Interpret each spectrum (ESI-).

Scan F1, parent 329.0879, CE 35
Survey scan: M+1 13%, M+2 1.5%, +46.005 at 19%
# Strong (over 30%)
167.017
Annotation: Ion formula probably C14H17O9-. This scan alone may not settle the call. Much of the strong signal is not assigned to this ion. Observed at 1900 s.

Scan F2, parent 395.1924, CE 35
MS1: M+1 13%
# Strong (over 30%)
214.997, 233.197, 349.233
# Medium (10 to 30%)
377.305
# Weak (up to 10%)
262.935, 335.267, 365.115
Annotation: The ion is C17H31O10-. This scan alone may not settle the call. Much of the strong signal is not assigned to this ion. Observed at 1882 s.

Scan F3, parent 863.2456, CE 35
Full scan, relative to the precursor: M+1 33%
# Strong (over 30%)
431.223 [C28H31O4-]
Annotation: C36H47O24-; most likely C18H24O12 as [2M-H]-. No structure assigned. This ion alone may not settle the call. Confidence 0.74. Observed at 1848 s.

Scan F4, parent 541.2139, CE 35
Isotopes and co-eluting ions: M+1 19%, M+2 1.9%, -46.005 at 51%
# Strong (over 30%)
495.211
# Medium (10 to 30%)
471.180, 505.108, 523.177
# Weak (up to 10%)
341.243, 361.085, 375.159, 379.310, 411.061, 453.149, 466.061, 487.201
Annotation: Ion formula probably C22H37O15-. Observed at 1853 s.

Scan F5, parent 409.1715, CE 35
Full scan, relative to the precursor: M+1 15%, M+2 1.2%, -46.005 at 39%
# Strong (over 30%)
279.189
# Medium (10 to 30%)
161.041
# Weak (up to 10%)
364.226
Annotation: The ion is C17H29O11-. This ion alone may not settle the call. Much of the strong signal is not assigned to this ion. Observed at 1899 s.

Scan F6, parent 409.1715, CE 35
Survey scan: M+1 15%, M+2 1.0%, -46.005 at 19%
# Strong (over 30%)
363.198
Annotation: The ion is C17H29O11-. This scan alone may not settle the call. Much of the strong signal is not assigned to this ion. Observed at 1841 s.

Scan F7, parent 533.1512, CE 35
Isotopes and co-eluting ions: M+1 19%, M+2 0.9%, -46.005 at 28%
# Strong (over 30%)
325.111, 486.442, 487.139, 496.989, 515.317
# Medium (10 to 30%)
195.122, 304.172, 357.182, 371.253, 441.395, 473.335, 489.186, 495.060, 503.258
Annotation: Ion formula probably C22H29O15-. Much of the strong signal is not assigned to this ion. Observed at 1895 s.

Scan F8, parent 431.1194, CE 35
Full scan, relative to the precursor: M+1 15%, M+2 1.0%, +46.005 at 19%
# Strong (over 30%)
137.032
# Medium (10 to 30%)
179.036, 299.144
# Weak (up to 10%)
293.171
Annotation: The ion is C18H23O12-. This scan alone may not settle the call. Much of the strong signal is not assigned to this ion. Observed at 1862 s.

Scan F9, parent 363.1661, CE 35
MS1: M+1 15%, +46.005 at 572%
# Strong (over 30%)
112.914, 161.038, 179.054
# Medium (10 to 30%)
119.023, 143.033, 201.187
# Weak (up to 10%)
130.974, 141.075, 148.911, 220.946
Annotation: The ion is C16H27O9-. This scan alone may not settle the call. Much of the strong signal is not assigned to this ion. Observed at 1847 s.

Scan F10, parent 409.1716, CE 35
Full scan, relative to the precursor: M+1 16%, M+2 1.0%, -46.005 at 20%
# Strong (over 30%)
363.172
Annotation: The ion is C17H29O11-. This scan alone may not settle the call. Observed at 1843 s.

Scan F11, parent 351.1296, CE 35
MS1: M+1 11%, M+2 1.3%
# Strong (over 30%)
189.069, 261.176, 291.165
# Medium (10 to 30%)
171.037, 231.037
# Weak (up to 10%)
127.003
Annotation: The ion is C14H23O10-. This scan alone may not settle the call. Much of the strong signal is not assigned to this ion. Observed at 1828 s.

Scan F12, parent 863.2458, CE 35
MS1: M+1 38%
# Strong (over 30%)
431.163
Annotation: Ion formula probably C36H47O24-. This ion alone may not settle the call. Observed at 1846 s.

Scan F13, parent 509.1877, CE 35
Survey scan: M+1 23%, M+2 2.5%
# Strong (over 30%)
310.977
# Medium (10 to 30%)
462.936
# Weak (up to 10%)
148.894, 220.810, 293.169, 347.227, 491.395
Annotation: Ion formula probably C21H33O14-. This scan alone may not settle the call. Much of the strong signal is not assigned to this ion. Observed at 1858 s.

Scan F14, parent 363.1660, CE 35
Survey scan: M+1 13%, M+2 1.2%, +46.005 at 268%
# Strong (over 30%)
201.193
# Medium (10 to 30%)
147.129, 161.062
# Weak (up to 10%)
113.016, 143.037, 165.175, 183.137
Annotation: The ion is C16H27O9-. This scan alone may not settle the call. Much of the strong signal is not assigned to this ion. Observed at 1886 s.

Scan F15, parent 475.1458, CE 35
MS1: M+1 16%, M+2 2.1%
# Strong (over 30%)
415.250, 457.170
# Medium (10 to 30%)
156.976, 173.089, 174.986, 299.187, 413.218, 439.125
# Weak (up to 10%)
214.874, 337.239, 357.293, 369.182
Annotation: The ion is C20H27O13-. This scan alone may not settle the call. Much of the strong signal is not assigned to this ion. Observed at 1883 s.

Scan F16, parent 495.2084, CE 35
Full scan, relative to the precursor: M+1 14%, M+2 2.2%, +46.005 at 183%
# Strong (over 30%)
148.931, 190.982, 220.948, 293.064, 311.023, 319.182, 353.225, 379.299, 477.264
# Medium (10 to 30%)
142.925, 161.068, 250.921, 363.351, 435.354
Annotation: Ion formula probably C21H35O13-. This ion alone may not settle the call. Much of the strong signal is not assigned to this ion. Observed at 1856 s.

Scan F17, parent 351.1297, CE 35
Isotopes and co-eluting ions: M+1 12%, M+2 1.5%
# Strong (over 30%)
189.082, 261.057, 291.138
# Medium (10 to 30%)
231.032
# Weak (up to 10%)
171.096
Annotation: The ion is C14H23O10-. This scan alone may not settle the call. Much of the strong signal is not assigned to this ion. Observed at 1871 s.

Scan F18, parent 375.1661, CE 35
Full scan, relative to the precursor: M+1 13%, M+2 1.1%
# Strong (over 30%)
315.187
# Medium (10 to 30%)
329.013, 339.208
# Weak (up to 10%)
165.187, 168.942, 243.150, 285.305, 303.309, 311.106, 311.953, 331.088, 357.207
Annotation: Ion formula probably C17H27O9-. This ion alone may not settle the call. Much of the strong signal is not assigned to this ion. Observed at 1874 s.

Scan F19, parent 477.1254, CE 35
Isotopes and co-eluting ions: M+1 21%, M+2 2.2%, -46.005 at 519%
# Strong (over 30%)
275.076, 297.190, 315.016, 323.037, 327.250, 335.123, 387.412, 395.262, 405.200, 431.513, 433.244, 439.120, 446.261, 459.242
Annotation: Ion formula probably C19H25O14-. This ion alone may not settle the call. Much of the strong signal is not assigned to this ion. Observed at 1842 s.

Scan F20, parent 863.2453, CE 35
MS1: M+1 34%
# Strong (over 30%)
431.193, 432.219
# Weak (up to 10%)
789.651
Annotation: The ion is C36H47O24-. This ion alone may not settle the call. Observed at 1859 s.

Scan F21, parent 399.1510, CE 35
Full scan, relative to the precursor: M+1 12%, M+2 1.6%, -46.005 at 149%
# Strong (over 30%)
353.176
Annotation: The ion is C15H27O12-. This scan alone may not settle the call. Much of the strong signal is not assigned to this ion. Observed at 1815 s.

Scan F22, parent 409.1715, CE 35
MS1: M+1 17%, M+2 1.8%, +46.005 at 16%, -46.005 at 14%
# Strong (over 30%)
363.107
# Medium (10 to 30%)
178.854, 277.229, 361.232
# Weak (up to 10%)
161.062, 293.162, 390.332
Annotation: Ion formula probably C17H29O11-. This scan alone may not settle the call. Much of the strong signal is not assigned to this ion. Observed at 1872 s.

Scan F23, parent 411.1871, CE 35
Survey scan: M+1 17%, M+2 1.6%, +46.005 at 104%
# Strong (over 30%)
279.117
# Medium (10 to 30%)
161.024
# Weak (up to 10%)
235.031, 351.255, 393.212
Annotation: Ion formula probably C17H31O11-. This ion alone may not settle the call. Much of the strong signal is not assigned to this ion. Observed at 1903 s.

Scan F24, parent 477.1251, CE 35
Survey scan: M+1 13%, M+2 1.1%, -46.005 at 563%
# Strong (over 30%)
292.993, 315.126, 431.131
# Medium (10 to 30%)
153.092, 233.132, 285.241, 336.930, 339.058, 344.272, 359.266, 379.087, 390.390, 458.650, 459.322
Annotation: The ion is C19H25O14-. This ion alone may not settle the call. Much of the strong signal is not assigned to this ion. Observed at 1871 s.

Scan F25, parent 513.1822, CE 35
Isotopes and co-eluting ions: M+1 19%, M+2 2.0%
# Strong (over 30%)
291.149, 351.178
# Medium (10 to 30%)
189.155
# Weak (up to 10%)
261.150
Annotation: The ion is C20H33O15-. This scan alone may not settle the call. Much of the strong signal is not assigned to this ion. Observed at 1823 s.

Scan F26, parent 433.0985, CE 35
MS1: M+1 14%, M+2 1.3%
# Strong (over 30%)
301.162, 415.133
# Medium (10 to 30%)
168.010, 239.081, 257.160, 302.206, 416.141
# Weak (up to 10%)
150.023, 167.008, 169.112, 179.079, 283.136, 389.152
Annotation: The ion is C17H21O13-. This scan alone may not settle the call. Much of the strong signal is not assigned to this ion. Observed at 1889 s.

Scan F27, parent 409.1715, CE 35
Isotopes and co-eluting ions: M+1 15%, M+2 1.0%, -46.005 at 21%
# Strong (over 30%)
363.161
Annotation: The ion is C17H29O11-. This scan alone may not settle the call. Observed at 1845 s.

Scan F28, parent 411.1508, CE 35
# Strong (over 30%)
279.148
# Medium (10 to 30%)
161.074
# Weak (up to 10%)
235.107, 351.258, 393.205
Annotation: The ion is C16H27O12-. This scan alone may not settle the call. Much of the strong signal is not assigned to this ion. The spectrum may be mixed. Observed at 1903 s.

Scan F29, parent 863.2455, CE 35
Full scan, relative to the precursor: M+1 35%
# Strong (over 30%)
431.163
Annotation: The ion is C36H47O24-. This ion alone may not settle the call. Observed at 1850 s.

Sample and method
Listed for the study as a whole: Petroselinum crispum, blank sample
Instrument: LTQ-FT (Thermo Fisher Scientific)
Sample: cultivar: Paramount; organism: Petroselinum crispum; tissue: shoot; treatment: greenhouse grown, 34S labeled
Study: LC-MS analysis of parsley
